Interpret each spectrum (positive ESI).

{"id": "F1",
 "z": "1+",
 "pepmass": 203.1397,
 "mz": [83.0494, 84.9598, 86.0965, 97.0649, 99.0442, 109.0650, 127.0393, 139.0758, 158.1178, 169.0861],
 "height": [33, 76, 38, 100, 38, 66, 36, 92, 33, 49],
 "assignment": ["C5H7O+", "", "C5H12N+", "C6H9O+", "C5H7O2+", "C7H9O+", "", "C8H11O2+", "C8H16NO2+", ""]}
Call: Ion formula probably C9H19N2O3+. It comes off at 29 s.

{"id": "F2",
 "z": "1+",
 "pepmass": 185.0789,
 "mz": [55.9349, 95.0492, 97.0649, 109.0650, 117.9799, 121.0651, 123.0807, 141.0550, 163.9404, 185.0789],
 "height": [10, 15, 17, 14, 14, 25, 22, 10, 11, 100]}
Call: Ion formula probably C7H14NaO4+. The call may need more than this one scan. It comes off at 31 s.

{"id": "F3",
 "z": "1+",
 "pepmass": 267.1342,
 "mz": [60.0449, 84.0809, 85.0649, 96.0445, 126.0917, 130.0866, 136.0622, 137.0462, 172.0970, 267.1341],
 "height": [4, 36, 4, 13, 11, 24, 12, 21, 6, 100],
 "assignment": ["C2H6NO+", "C5H10N+", "C5H9O+", "C5H6NO+", "C7H12NO+", "C6H12NO2+", "", "", "C8H14NO3+", "C13H19N2O4+ precursor"]}
Call: Composition C13H19N2O4+; not identified further. This scan alone may not settle the call. It comes off at 20 s.
Ranked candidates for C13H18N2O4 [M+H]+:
- CC(=O)NC(CCCCn1ccc(=O)cc1)C(=O)O (in silico) 10%
- CC(=O)NC(CCCC[n+]1cccc(O)c1)C(=O)[O-] (in silico) 3%
- not listed 87%

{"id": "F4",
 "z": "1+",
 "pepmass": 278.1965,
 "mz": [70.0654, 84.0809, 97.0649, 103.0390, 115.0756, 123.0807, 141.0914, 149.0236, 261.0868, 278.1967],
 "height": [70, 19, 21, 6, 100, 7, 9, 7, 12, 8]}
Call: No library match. Ranked ion formulas (unconfirmed): C13H28NO5+ 0.54. If C13H28NO5+: peaks explained: 141.0914 C8H13O2+, 115.0756 C6H11O2+, 103.0390 C4H7O3+, 97.0649 C6H9O+. It comes off at 30 s.

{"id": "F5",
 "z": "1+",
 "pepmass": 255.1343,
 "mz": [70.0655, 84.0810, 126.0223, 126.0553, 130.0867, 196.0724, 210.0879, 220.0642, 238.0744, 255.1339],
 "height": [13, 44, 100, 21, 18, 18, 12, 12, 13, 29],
 "assignment": ["C4H8N+", "C5H10N+", "", "C6H8NO2+", "C6H12NO2+", "", "", "", "", "C12H19N2O4+ precursor"]}
Call: Ion formula probably C12H19N2O4+. It comes off at 20 s.

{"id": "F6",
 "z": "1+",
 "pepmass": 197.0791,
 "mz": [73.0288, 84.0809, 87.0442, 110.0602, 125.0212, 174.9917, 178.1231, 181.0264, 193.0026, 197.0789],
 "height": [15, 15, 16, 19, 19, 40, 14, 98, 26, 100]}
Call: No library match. Formula: undetermined. By mass alone: 87.0442 C4H7O2+, 73.0288 C3H5O2+. It comes off at 24 s.

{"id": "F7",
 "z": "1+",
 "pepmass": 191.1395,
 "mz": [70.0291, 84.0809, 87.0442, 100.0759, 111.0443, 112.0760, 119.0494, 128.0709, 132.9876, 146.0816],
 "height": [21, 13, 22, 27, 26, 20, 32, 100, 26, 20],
 "assignment": ["C3H4NO+", "C5H10N+", "C4H7O2+", "C5H10NO+", "", "C6H10NO+", "", "C6H10NO2+", "", "C6H12NO3+"]}
Call: Ion C8H19N2O3+, likely [M+NH4]+ of C8H15NO3; structure open. It comes off at 28 s.

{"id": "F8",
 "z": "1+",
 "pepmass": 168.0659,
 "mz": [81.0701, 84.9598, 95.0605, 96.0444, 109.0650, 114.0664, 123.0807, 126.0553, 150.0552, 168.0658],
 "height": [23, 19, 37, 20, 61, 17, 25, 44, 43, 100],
 "assignment": ["C6H9+", "", "", "C5H6NO+", "C7H9O+", "", "", "C6H8NO2+", "C8H8NO2+", "C8H10NO3+ precursor"]}
Call: Ion C8H10NO3+, likely [M+H]+ of C8H9NO3; structure open. It comes off at 19 s.

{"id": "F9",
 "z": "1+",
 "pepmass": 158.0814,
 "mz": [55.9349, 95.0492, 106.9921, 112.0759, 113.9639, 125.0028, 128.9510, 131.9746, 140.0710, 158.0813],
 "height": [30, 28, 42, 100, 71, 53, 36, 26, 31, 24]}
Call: Ion C7H12NO3+, likely [M+H]+ of C7H11NO3; structure open. Much of the strong signal is not assigned to this ion. It comes off at 27 s.

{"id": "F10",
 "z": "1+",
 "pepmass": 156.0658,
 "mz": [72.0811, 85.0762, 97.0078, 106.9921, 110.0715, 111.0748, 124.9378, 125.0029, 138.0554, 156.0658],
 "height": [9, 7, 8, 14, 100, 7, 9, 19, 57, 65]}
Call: Ion formula probably C7H10NO3+. May be an in-source fragment. It comes off at 20 s.

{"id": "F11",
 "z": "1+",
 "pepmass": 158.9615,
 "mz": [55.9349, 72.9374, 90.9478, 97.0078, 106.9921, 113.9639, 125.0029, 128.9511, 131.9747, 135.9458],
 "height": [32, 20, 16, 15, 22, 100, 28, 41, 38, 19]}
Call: Reads as inorganic or metal-containing ion. It comes off at 30 s.

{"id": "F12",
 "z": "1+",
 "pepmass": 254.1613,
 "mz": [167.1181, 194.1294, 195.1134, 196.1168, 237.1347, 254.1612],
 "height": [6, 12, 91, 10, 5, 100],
 "assignment": ["C9H15N2O+", "C10H16N3O+", "C10H15N2O2+", "", "C11H17N4O2+", "C11H20N5O2+ precursor"]}
Call: Tentatively Verpacamide A, NC(N)=NCCCC1NC(=O)C2CCCN2C1=O or a related isomer (C11H19N5O2, [M+H]+). It comes off at 24 s.
Ranked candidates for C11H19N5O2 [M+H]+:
- Verpacamide A, NC(N)=NCCCC1NC(=O)C2CCCN2C1=O 60%
- not listed 40%

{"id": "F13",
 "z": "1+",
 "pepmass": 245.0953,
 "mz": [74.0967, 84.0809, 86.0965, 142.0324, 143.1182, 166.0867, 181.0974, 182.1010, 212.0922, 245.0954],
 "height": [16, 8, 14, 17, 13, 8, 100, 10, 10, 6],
 "assignment": ["C4H12N+", "C5H10N+", "C5H12N+", "C6H8NOS+", "C7H15N2O+", "C9H12NO2+", "C9H13N2O2+", "", "", "C10H17N2O3S+ precursor"]}
Call: Tentatively Cyclo(L-Pro-OMet), C[S+]([O-])CCC1NC(=O)C2CCCN2C1=O or a related isomer (C10H16N2O3S, [M+H]+). It comes off at 31 s.
Ranked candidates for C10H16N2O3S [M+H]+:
- Cyclo(L-Pro-OMet), C[S+]([O-])CCC1NC(=O)C2CCCN2C1=O 58%
- not listed 42%

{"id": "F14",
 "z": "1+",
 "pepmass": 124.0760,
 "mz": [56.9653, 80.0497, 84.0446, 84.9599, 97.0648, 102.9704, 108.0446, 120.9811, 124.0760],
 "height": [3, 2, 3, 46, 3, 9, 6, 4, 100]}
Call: Composition C7H10NO+; not identified further. May be an in-source fragment. It comes off at 23 s.

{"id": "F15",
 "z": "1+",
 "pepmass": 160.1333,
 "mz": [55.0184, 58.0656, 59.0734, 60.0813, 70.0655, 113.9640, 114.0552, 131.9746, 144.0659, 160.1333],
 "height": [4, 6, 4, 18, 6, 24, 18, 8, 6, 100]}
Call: Composition C8H18NO2+; not identified further. It comes off at 18 s.

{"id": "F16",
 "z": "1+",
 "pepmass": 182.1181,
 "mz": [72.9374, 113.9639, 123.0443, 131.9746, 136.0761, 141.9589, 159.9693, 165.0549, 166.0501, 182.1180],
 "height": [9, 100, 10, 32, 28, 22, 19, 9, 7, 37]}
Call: Ion formula probably C10H16NO2+. The call may need more than this one scan. Much of the strong signal is not assigned to this ion. It comes off at 24 s.

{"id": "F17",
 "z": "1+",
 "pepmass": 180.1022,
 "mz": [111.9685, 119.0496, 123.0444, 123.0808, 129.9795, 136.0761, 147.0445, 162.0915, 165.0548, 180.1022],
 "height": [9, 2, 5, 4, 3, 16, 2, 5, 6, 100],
 "assignment": ["", "C8H7O+", "C7H7O2+", "", "", "C8H10NO+", "", "C10H12NO+", "", "C10H14NO2+ precursor"]}
Call: Ion C10H14NO2+, likely [M+H]+ of C10H13NO2; structure open. It comes off at 25 s.
Ranked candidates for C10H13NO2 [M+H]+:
- fusaric acid, CCCCc1ccc(C(=O)O)nc1 6%
- CC(O)=C1CC(=O)C2=C1CCCN2 5%
- not listed 89%

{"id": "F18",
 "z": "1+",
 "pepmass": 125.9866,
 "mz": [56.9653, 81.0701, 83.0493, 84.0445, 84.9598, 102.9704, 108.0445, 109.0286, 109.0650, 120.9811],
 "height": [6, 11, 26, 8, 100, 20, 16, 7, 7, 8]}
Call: Reads as calcium adduct ion (CaC3H4NO2+). It comes off at 30 s.

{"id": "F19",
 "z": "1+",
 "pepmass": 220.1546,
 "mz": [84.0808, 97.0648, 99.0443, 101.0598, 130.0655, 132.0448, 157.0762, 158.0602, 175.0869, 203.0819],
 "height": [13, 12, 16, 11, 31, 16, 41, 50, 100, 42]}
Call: Composition C10H22NO4+; not identified further. This scan alone may not settle the call. Much of the strong signal is not assigned to this ion. It comes off at 24 s.

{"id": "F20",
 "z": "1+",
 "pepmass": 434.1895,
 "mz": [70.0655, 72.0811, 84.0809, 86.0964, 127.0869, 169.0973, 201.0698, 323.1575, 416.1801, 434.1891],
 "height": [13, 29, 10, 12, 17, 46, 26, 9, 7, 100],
 "assignment": ["C4H8N+", "C4H10N+", "C5H10N+", "C5H12N+", "C6H11N2O+", "C8H13N2O2+", "", "C12H27N4O2S2+", "C17H30N5O3S2+", "C17H32N5O4S2+ precursor"]}
Call: Ion C17H32N5O4S2+, likely [M+H]+ of C17H31N5O4S2; structure open. It comes off at 23 s.

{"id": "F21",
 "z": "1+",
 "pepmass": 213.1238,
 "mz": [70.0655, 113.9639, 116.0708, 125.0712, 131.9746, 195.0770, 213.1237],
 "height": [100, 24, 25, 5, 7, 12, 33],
 "assignment": ["C4H8N+", "", "C5H10NO2+", "C6H9N2O+", "", "", "C10H17N2O3+ precursor"]}
Call: Ion C10H17N2O3+, likely [M+H]+ of C10H16N2O3; structure open. Likely class: Carboxylic acids and derivatives. This scan alone may not settle the call. It comes off at 21 s.
Ranked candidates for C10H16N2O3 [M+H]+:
- Pro-Pro, O=C(O)C1CCCN1C(=O)C1CCCN1 29%
- 1-(2-aminopent-4-enoyl)pyrrolidine-2-carboxylic acid, C=CCC(N)C(=O)N1CCCC1C(=O)O 3%
- not listed 68%

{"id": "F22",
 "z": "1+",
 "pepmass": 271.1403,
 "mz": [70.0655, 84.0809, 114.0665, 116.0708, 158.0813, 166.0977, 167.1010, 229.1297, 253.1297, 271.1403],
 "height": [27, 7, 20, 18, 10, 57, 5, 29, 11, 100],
 "assignment": ["C4H8N+", "C5H10N+", "C4H8N3O+", "C5H10NO2+", "C7H12NO3+", "C8H12N3O+", "", "C9H17N4O3+", "C11H17N4O3+", "C11H19N4O4+ precursor"]}
Call: Tentatively CC(=O)NC(CCCNc1nc(O)c(C)[nH]1)C(=O)O (C11H18N4O4, [M+H]+). It comes off at 20 s.
Ranked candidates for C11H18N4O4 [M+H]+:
- CC(=O)NC(CCCNc1nc(O)c(C)[nH]1)C(=O)O 53%
- not listed 47%

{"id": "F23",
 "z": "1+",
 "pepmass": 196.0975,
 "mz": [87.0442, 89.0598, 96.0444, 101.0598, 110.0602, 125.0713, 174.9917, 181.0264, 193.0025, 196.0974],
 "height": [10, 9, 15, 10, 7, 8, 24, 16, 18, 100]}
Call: Ion formula probably C10H14NO3+. This scan alone may not settle the call. It comes off at 22 s.

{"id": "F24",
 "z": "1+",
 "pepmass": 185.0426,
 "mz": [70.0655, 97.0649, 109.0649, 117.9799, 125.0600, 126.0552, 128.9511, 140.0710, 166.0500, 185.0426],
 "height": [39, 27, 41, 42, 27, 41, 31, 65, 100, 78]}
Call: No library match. Formula: undetermined. It comes off at 23 s.

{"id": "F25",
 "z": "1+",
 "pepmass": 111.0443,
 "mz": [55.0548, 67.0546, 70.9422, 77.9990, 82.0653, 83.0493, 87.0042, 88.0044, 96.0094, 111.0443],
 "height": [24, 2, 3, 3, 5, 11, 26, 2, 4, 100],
 "assignment": ["C4H7+", "C5H7+", "", "", "", "C5H7O+", "", "", "", "C6H7O2+ precursor"]}
Call: Ion C6H7O2+, likely [M+H]+ of C6H6O2; structure open. It comes off at 25 s.

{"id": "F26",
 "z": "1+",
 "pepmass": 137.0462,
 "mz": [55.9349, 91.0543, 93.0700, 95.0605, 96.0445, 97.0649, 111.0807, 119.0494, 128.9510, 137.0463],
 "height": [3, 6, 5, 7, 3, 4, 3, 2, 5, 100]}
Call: Ion formula probably C5H5N4O+. It comes off at 23 s.

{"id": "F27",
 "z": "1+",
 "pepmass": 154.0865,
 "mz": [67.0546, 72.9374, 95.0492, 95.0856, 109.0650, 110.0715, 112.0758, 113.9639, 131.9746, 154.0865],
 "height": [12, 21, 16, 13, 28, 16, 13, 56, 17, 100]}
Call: Composition C8H12NO2+; not identified further. This scan alone may not settle the call. It comes off at 31 s.

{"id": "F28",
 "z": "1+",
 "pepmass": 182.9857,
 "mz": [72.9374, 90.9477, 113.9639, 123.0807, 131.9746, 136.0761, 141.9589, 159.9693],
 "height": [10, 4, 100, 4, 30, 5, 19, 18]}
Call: Reads as inorganic or metal-containing ion. It comes off at 27 s.

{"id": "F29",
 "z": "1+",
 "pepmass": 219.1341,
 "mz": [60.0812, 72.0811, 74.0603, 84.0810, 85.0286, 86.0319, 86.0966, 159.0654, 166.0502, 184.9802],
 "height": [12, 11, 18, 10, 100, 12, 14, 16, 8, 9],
 "assignment": ["C3H10N+", "C4H10N+", "C3H8NO+", "C5H10N+", "C4H5O2+", "", "C5H12N+", "C7H11O4+", "", ""]}
Call: Ion C9H19N2O4+, likely [M+H]+ of C9H18N2O4; structure open. It comes off at 22 s.

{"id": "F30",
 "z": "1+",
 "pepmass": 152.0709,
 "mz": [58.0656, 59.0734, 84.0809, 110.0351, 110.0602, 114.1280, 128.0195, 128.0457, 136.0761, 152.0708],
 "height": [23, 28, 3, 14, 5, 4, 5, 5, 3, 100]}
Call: Ion formula probably C8H10NO2+. It comes off at 19 s.

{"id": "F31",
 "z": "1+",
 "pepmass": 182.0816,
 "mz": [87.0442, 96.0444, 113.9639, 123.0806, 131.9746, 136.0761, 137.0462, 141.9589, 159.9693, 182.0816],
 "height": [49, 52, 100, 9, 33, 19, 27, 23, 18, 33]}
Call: Ion formula probably C9H12NO3+. It comes off at 18 s.

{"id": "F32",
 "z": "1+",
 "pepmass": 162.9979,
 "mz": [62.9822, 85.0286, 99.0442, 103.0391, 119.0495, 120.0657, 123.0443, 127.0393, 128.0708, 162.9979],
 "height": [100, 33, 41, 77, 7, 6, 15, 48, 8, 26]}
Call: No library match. Formula: undetermined. It comes off at 22 s.

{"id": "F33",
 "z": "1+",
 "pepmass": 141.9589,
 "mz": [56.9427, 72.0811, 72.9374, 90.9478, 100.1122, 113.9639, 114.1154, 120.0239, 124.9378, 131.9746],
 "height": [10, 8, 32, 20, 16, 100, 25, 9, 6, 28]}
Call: Reads as inorganic or metal-containing ion. It comes off at 23 s.

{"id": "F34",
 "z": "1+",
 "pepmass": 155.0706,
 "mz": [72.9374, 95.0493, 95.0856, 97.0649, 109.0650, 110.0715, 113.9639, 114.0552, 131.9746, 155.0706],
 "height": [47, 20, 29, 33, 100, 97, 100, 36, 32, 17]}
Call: Ion formula probably C8H11O3+. It comes off at 28 s.

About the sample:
Organism: Mus musculus
Instrument: Q Exactive
Material: feces
Treatment: mono-colonized with Bacteroides dorei
Project: Mono-Colonized GF Reporter Mice
Keywords: Germ-free, Mouse
